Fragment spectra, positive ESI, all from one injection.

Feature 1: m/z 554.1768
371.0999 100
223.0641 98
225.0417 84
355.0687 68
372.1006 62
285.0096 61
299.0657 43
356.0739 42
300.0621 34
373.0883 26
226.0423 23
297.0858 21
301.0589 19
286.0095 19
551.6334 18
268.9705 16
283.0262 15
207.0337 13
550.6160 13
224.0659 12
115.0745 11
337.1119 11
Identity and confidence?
Likely siloxane background ion. Estimated probability 0.95. RT = 7.6 min

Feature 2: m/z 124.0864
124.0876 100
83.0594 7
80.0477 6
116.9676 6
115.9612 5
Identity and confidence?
Composition C6H10N3+; not identified further. A better scan would help confirm this. RT = 7.8 min

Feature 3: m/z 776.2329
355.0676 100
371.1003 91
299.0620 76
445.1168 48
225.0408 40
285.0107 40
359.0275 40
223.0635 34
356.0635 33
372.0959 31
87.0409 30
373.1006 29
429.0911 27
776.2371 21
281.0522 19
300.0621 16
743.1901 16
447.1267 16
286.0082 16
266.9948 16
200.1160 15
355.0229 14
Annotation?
Unassigned. RT = 9.0 min

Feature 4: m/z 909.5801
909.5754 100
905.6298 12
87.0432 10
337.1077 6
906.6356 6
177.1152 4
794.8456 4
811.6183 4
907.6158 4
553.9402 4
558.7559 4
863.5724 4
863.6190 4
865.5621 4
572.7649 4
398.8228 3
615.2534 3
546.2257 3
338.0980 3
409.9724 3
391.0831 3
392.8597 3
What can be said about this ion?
Precursor loses CH2O2 to 863.5724. By mass alone: 87.0432 C4H7O2+. RT = 7.1 min

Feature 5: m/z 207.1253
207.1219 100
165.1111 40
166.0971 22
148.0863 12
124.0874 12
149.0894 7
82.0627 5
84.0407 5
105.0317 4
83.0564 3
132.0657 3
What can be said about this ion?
By mass alone: 166.0971 C8H12N3O+, 148.0863 C8H10N3+. RT = 7.7 min

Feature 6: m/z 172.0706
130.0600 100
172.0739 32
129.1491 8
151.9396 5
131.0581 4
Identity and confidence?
Precursor loses C2H2O to 130.0600. C6H10N3O3+; most likely C6H9N3O3 as [M+H]+. No structure assigned. A better scan would help confirm this. Estimated probability 0.78. RT = 8.4 min

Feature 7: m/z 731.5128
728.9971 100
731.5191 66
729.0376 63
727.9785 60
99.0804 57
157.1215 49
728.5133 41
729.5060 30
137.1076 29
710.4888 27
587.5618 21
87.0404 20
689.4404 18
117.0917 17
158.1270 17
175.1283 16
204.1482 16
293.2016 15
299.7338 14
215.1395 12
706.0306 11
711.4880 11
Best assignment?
By mass alone: 137.1076 C8H13N2+, 117.0917 C6H13O2+. RT = 9.1 min

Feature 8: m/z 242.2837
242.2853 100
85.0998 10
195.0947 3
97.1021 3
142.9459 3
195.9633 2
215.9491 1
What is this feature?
Composition C16H36N+; not identified further. RT = 6.6 min

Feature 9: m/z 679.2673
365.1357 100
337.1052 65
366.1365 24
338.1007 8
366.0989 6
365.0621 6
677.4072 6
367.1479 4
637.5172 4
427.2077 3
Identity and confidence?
Ranked ion formulas (unconfirmed): C27H43N4O16+ (score 0.22, explains 78%). RT = 6.7 min

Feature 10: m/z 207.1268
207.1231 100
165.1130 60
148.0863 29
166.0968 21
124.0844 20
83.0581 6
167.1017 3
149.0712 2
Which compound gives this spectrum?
Unknown. RT = 9.1 min

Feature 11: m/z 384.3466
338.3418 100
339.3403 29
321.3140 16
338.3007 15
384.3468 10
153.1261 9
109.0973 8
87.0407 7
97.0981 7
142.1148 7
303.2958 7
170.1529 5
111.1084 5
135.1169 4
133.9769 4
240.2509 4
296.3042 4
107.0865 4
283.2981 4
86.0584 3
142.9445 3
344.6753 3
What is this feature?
Precursor loses CH2O2 to 338.3418. C23H46NO3+; most likely C23H45NO3 as [M+H]+. No structure assigned. Class: Carboxylic acids and derivatives. Estimated probability 0.80. RT = 7.6 min

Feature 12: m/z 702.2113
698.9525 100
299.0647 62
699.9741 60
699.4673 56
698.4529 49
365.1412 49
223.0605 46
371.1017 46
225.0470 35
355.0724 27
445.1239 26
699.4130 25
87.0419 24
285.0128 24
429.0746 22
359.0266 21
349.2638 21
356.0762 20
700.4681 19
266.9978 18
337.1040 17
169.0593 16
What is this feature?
Likely siloxane background ion. A better scan would help confirm this. Estimated probability 0.93. RT = 8.6 min

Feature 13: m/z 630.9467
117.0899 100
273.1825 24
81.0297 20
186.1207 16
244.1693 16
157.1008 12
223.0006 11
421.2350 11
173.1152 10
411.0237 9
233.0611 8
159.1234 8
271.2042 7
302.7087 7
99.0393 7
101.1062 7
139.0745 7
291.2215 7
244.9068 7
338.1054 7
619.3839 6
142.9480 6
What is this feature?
By mass alone: 159.1234 C6H15N4O+, 157.1008 C12H13+, 101.1062 C5H13N2+. RT = 7.6 min

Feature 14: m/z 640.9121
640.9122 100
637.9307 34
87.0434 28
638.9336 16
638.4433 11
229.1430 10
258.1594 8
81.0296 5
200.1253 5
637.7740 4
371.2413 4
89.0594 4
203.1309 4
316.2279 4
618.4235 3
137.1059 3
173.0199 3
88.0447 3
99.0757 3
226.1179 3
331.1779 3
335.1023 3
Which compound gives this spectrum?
By mass alone: 89.0594 C4H9O2+, 87.0434 C4H7O2+. RT = 8.2 min

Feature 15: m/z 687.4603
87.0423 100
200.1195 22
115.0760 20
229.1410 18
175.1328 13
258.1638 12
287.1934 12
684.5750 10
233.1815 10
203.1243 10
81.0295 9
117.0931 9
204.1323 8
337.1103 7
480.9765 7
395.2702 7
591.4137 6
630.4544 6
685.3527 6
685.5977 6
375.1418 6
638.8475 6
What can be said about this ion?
By mass alone: 115.0760 C6H11O2+. RT = 8.4 min

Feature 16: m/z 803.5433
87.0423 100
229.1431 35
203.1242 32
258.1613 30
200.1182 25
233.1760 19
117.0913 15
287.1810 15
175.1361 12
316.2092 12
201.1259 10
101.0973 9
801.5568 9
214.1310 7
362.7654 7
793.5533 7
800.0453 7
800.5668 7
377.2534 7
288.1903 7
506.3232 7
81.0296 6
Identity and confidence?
Ion formula probably C48H76NaO8+. A better scan would help confirm this. RT = 9.0 min

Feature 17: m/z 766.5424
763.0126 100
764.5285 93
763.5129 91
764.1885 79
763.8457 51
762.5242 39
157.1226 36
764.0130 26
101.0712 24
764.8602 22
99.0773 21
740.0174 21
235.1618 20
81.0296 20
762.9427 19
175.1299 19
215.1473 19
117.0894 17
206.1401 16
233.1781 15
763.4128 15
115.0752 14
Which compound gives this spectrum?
Ion formula probably C43H77NO8P+. A better scan would help confirm this. Some main peaks are unassigned, so the spectrum may be mixed. RT = 9.3 min

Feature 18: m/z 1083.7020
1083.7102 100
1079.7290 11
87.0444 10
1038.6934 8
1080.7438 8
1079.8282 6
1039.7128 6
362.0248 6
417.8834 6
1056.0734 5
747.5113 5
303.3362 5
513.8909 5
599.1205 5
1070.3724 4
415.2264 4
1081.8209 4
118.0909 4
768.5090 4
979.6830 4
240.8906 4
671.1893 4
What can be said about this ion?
Precursor loses CO2 to 1039.7128. By mass alone: 87.0444 C4H7O2+. RT = 7.7 min

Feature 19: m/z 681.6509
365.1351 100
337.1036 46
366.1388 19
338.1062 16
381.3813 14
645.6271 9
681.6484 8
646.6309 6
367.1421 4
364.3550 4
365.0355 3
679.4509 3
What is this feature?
Ion formula probably C42H85N2O4+. RT = 8.2 min

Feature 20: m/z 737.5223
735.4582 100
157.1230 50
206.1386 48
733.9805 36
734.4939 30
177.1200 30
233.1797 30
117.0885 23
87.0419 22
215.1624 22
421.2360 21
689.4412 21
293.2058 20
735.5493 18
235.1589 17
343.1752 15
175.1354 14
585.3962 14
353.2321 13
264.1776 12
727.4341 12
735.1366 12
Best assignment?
By mass alone: 157.1230 C9H17O2+. RT = 9.1 min

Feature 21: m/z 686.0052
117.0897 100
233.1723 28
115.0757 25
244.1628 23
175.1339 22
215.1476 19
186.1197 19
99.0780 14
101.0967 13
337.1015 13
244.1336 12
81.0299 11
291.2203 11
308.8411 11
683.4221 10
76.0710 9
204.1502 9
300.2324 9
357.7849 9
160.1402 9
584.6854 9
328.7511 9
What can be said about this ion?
By mass alone: 115.0757 C6H11O2+, 101.0967 C6H13O+. RT = 8.0 min

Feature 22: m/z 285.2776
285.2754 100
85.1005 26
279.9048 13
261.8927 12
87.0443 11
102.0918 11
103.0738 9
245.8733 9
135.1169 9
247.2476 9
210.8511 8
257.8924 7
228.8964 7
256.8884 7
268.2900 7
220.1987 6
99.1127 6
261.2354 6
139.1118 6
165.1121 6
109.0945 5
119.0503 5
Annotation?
By mass alone: 87.0443 C4H7O2+, 85.1005 C6H13+. RT = 8.1 min

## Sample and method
Acquired on: maXis
Run type: blank
Dataset: Danone fermentation study
